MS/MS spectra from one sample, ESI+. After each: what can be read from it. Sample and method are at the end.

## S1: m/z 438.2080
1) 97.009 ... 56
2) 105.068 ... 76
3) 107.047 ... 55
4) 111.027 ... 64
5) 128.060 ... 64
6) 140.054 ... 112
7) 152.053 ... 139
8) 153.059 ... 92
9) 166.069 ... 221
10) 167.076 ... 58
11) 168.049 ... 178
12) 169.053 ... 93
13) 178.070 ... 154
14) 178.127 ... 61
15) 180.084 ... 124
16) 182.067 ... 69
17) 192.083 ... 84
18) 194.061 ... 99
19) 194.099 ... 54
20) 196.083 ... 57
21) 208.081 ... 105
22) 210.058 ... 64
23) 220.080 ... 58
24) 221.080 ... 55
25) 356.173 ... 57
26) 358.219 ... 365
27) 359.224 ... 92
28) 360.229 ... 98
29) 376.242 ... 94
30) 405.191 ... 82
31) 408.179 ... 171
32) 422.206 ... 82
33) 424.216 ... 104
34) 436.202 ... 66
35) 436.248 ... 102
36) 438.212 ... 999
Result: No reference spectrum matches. Formula: undetermined. It comes off at 198 s.

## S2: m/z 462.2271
1) 135.075 ... 40
2) 140.052 ... 58 "C7H10NS+"
3) 141.058 ... 44
4) 151.059 ... 39 "C5H11O5+"
5) 193.079 ... 79
6) 202.120 ... 60 "C11H17NNaO+"
7) 283.185 ... 41
8) 287.165 ... 49
9) 290.116 ... 58
10) 331.172 ... 42
11) 380.229 ... 117
12) 381.212 ... 38
13) 398.229 ... 223 "C22H33NNaO4+ loss of CH4OS"
14) 399.233 ... 108
15) 442.180 ... 65
16) 446.194 ... 53
17) 460.225 ... 56
18) 462.228 ... 999
Result: Tentatively LTE4, CCCCCC=CCC=CC=CC=CC(SCC(N)C(=O)O)C(O)CCCC(=O)O or a related isomer (C23H37NO5S, [M+Na]+). This scan alone may not settle the call. (p = 0.51). It comes off at 199 s.
Possible structures for C23H37NO5S [M+Na]+ (probability): LTE4, CCCCCC=CCC=CC=CC=CC(SCC(N)C(=O)O)C(O)CCCC(=O)O (0.32); 14,15-LTE4 (LMFA03020033), CCCCCC(O)C(C=CC=CC=CCC=CCCCC(=O)O)SCC(N)C(=O)O (0.04); none of these (0.64)

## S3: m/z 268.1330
1) 91.057 ... 51
2) 103.055 ... 153 "C8H7+"
3) 105.070 ... 876 "C8H9+"
4) 106.071 ... 103
5) 128.063 ... 70
6) 130.068 ... 60
7) 145.097 ... 40
8) 148.075 ... 108 "C9H10NO+"
9) 181.089 ... 43
10) 201.087 ... 44
11) 222.126 ... 118
12) 226.121 ... 62 "C15H16NO+ loss of C2H2O"
13) 240.139 ... 999 "C16H18NO+ loss of CO"
14) 241.141 ... 174
15) 242.145 ... 87
16) 266.113 ... 58
17) 266.198 ... 42
18) 268.132 ... 261 "C17H18NO2+ (precursor)"
Result: Likely formula C17H17NO2 ([M+H]+, ion C17H18NO2+). (p = 0.89). It comes off at 200 s.

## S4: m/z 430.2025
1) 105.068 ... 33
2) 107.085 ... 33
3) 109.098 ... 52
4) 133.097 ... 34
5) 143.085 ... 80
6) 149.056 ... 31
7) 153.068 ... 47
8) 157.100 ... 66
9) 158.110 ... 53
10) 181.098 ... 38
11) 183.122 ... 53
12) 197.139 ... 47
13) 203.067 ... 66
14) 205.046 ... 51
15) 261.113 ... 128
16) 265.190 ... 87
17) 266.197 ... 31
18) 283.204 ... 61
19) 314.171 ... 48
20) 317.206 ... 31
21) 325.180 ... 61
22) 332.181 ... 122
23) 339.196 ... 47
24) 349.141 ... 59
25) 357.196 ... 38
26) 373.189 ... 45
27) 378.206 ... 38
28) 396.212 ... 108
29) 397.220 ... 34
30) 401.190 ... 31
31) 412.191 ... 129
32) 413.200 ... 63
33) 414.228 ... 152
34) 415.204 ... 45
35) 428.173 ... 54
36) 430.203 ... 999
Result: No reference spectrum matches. Formula: undetermined. Precursor loses H2O to 412.191. Low-mass fragments fit 107.085 C8H11+. It comes off at 201 s.

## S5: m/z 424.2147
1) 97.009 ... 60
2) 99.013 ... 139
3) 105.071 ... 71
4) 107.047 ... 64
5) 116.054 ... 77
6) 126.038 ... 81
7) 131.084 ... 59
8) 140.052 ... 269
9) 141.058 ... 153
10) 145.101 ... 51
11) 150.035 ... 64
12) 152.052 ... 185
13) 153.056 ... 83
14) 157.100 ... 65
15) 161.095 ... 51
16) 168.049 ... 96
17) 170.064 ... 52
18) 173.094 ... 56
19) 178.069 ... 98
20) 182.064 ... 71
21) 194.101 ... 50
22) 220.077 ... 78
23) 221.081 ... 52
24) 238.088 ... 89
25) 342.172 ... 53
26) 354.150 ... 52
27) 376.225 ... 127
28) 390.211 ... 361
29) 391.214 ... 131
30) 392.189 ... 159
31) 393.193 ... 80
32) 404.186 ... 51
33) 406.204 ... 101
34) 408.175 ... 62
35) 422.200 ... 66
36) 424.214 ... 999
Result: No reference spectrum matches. Formula: undetermined. Precursor loses H2O to 406.204, CH4O to 392.189. Low-mass fragments fit 145.101 C11H13+, 105.071 C8H9+. It comes off at 202 s.

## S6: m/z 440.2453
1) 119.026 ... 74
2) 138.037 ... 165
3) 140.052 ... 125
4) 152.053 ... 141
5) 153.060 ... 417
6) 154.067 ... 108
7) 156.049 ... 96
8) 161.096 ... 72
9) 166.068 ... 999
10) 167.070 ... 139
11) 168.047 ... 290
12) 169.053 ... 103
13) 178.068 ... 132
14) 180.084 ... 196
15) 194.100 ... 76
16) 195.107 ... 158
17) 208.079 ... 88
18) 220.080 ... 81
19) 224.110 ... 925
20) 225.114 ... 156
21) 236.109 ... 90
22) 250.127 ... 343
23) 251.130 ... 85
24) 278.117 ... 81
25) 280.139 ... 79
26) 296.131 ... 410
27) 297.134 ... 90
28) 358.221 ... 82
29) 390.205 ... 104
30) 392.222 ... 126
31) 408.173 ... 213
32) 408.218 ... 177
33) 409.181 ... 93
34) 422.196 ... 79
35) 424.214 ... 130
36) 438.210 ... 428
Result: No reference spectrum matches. Formula: undetermined. Precursor loses CH4O to 408.218. It comes off at 203 s.

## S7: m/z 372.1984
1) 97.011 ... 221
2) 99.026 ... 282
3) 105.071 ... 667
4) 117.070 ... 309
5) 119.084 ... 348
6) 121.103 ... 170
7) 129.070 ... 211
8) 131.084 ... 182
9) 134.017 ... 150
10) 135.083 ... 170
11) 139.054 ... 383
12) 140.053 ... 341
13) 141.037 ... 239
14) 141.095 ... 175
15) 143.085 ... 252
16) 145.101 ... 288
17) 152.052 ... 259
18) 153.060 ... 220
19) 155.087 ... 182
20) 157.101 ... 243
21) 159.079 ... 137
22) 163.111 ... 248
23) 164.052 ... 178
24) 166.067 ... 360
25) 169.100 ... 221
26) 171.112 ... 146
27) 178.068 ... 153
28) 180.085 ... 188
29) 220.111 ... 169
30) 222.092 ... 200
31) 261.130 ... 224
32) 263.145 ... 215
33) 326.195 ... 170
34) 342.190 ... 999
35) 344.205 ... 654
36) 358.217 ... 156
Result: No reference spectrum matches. Ranked ion formulas (unconfirmed): C22H30NO2S+ 0.27. Precursor loses CO to 344.205. Low-mass fragments fit 157.101 C12H13+, 145.101 C11H13+, 129.070 C10H9+, 117.070 C9H9+, 105.071 C8H9+. It comes off at 205 s.

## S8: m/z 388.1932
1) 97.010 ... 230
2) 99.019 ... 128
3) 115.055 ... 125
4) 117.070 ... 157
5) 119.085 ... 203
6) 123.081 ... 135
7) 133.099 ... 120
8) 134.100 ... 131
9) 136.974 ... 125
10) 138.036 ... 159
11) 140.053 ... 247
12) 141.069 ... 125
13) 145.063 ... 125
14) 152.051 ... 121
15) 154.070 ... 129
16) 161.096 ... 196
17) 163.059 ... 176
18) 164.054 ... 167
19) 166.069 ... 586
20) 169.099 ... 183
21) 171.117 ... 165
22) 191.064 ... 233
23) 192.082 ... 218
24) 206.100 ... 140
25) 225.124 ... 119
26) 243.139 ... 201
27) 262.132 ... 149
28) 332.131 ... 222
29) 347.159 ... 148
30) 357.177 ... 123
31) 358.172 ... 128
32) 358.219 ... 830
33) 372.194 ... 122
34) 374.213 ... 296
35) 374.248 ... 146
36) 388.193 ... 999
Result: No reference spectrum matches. Formula: undetermined. Precursor loses C4H8 to 332.131. Low-mass fragments fit 171.117 C13H15+, 123.081 C8H11O+, 117.070 C9H9+, 115.055 C9H7+, 99.019 C3H3N2O2+. It comes off at 211 s.

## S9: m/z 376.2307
1) 91.054 ... 14 "C7H7+"
2) 95.084 ... 10
3) 97.010 ... 32 "C5H5S+"
4) 99.027 ... 19 "C5H7S+"
5) 105.070 ... 37 "C8H9+"
6) 106.067 ... 16
7) 107.085 ... 22 "C8H11+"
8) 114.038 ... 16 "C5H8NS+"
9) 117.070 ... 13 "C9H9+"
10) 119.086 ... 12 "C9H11+"
11) 123.027 ... 12 "C7H7S+"
12) 128.062 ... 20 "C10H8+•"
13) 129.070 ... 26 "C10H9+"
14) 131.087 ... 22
15) 137.044 ... 10
16) 137.095 ... 10
17) 139.055 ... 14 "C11H7+"
18) 140.053 ... 17 "C7H10NS+"
19) 141.037 ... 11 "C7H9OS+"
20) 143.085 ... 21 "C11H11+"
21) 145.101 ... 11 "C11H13+"
22) 147.112 ... 11
23) 152.051 ... 34
24) 155.088 ... 13 "C9H15S+"
25) 157.101 ... 12 "C12H13+"
26) 159.119 ... 10 "C9H19S+"
27) 166.069 ... 18 "C9H12NS+"
28) 178.067 ... 16 "C10H12NS+"
29) 326.187 ... 12
30) 342.188 ... 25 "C21H28NOS+ loss of CH6O"
31) 343.192 ... 11
32) 344.203 ... 35 "C21H30NOS+ loss of CH4O"
33) 358.226 ... 25
34) 359.223 ... 13
35) 374.216 ... 134
36) 376.231 ... 999 "C22H34NO2S+ (precursor)"
Result: Likely formula C22H33NO2S ([M+H]+, ion C22H34NO2S+). (p = 0.76). It comes off at 212 s.

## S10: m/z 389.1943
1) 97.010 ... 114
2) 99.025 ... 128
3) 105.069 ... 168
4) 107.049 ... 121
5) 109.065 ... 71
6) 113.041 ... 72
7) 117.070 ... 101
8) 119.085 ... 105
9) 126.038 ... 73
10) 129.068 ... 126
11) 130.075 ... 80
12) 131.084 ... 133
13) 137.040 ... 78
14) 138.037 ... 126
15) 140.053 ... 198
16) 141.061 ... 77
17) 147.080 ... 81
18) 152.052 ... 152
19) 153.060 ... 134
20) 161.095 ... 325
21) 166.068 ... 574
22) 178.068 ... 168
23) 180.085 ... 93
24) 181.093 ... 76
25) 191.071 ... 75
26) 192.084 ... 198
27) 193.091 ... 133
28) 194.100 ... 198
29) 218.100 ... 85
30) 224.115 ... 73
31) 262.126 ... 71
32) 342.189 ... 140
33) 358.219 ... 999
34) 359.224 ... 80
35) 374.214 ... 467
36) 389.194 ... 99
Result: Best ion formula, uncertain: C20H30NaO6+. This scan alone may not settle the call. Much of the strong signal is not assigned to this ion. It comes off at 212 s.

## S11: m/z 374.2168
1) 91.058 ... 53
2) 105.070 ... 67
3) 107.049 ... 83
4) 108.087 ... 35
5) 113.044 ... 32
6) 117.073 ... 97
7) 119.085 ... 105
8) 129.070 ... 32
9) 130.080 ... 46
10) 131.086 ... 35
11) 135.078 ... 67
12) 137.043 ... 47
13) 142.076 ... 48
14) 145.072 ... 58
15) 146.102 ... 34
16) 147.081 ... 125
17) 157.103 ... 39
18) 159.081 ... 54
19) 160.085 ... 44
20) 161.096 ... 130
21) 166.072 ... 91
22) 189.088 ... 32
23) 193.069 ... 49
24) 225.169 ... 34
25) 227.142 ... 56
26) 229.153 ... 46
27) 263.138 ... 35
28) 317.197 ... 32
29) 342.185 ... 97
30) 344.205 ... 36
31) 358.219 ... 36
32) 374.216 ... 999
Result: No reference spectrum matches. Formula: undetermined. Precursor loses CH2O to 344.205. Low-mass fragments fit 131.086 C10H11+, 129.070 C10H9+, 119.085 C9H11+, 105.070 C8H9+. It comes off at 218 s.

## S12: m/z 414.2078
1) 107.073 ... 8
2) 131.091 ... 6
3) 145.025 ... 8 "C7H6NaO2+"
4) 187.074 ... 49 "C12H11O2+"
5) 204.045 ... 11
6) 216.082 ... 7 "C11H15NNaS+"
7) 220.053 ... 28
8) 221.053 ... 13
9) 231.068 ... 7
10) 236.113 ... 16
11) 246.091 ... 5
12) 258.094 ... 14 "C15H16NOS+"
13) 272.106 ... 6
14) 301.181 ... 7
15) 315.140 ... 9
16) 333.149 ... 16 "C17H26NaO3S+ loss of C5H7N"
17) 383.184 ... 6
18) 396.199 ... 164 "C22H31NNaO2S+ loss of H2O"
19) 397.201 ... 42
20) 397.254 ... 7
21) 398.200 ... 18
22) 399.197 ... 7
23) 411.198 ... 7
24) 412.190 ... 49
25) 414.208 ... 999 "C22H33NNaO3S+ (precursor)"
Result: Best ion formula, uncertain: C22H33NNaO3S+. Another ion of the same compound would help confirm this. (p = 0.86). It comes off at 220 s.

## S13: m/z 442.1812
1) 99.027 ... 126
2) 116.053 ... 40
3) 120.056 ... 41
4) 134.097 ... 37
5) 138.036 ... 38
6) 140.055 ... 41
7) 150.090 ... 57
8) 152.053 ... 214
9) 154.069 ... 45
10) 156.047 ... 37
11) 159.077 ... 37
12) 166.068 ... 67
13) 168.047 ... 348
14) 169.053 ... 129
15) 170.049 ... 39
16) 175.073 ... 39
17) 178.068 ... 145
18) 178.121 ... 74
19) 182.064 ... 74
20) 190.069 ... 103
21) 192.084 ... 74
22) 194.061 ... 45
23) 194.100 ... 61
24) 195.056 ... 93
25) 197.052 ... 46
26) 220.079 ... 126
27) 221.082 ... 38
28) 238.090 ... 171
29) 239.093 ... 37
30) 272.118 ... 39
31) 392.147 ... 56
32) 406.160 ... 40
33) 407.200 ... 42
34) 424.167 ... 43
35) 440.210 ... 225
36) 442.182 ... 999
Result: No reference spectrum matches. Formula: undetermined. Precursor loses 2 H2O to 406.160. Low-mass fragments fit 134.097 C9H12N+. It comes off at 222 s.

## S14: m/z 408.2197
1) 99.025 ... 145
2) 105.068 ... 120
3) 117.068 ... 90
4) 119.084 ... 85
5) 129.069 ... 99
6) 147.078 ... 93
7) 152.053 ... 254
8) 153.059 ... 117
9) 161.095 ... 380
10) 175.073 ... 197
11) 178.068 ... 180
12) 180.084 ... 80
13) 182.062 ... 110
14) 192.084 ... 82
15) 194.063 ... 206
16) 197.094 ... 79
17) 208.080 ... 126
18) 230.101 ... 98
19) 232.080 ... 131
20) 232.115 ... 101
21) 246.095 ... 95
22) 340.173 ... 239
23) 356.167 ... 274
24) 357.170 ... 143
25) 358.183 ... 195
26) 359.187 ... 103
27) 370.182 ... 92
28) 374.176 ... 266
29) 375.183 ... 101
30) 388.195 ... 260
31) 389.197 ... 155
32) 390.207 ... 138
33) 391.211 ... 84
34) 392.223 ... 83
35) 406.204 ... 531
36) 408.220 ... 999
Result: Best ion formula, uncertain: C22H34NO4S+. This scan alone may not settle the call. It comes off at 222 s.

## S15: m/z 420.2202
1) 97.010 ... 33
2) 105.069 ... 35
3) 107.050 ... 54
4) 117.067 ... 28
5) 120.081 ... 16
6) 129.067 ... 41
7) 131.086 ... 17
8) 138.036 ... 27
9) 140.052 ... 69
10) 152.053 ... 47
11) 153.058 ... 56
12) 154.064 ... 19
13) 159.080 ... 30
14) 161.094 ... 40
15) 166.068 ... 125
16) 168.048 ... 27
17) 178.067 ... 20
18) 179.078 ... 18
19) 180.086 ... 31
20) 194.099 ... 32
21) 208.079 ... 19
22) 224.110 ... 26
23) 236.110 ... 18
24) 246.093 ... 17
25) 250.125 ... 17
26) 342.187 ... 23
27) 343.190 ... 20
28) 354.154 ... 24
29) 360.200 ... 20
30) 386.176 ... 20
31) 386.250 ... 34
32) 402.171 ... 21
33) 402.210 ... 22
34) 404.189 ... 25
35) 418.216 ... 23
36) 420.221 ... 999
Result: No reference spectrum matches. Formula: undetermined. Precursor loses H2O to 402.210, C2H4O2 to 360.200. Low-mass fragments fit 131.086 C10H11+, 120.081 C8H10N+, 107.050 C7H7O+, 105.069 C8H9+. It comes off at 222 s.

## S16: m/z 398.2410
1) 117.070 ... 141 "C9H9+"
2) 127.073 ... 210 "C5H12NaO2+"
3) 131.085 ... 170 "C10H11+"
4) 139.037 ... 183 "C5H8NaO3+"
5) 142.044 ... 175
6) 145.101 ... 146 "C11H13+"
7) 149.117 ... 160 "C7H17O3+"
8) 155.055 ... 141
9) 157.101 ... 247 "C12H13+"
10) 159.084 ... 177
11) 161.096 ... 246 "C11H13O+"
12) 162.099 ... 174
13) 166.068 ... 160
14) 168.065 ... 170 "C8H10NO3+"
15) 169.100 ... 169 "C13H13+"
16) 173.128 ... 220 "C8H17N2O2+"
17) 181.096 ... 177 "C9H13N2O2+"
18) 197.131 ... 287
19) 201.115 ... 152 "C13H15NO+•"
20) 211.150 ... 160
21) 215.141 ... 224 "C13H20NaO+"
22) 265.198 ... 201
23) 283.205 ... 490 "C20H27O+"
24) 301.218 ... 999 "C20H29O2+ loss of CH4N3NaO"
25) 302.218 ... 521 "C16H29N3NaO+ loss of C5H4O2"
26) 319.224 ... 306
27) 320.226 ... 242
28) 341.211 ... 241 "C20H30NaO3+ loss of CH3N3"
29) 347.204 ... 213
30) 378.215 ... 329
31) 379.244 ... 242
32) 382.234 ... 599
33) 383.244 ... 467
34) 395.230 ... 223
35) 396.227 ... 637
36) 398.239 ... 796 "C21H33N3NaO3+ (precursor)"
Result: Best ion formula, uncertain: C21H33N3NaO3+. Another ion of the same compound would help confirm this. (p = 0.72). It comes off at 222 s.

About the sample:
Species: Cyanobacteria
Instrument: maXis
Study: Cyanobacteria Plate 32 33 34
Tags: cyanobacterial extracts
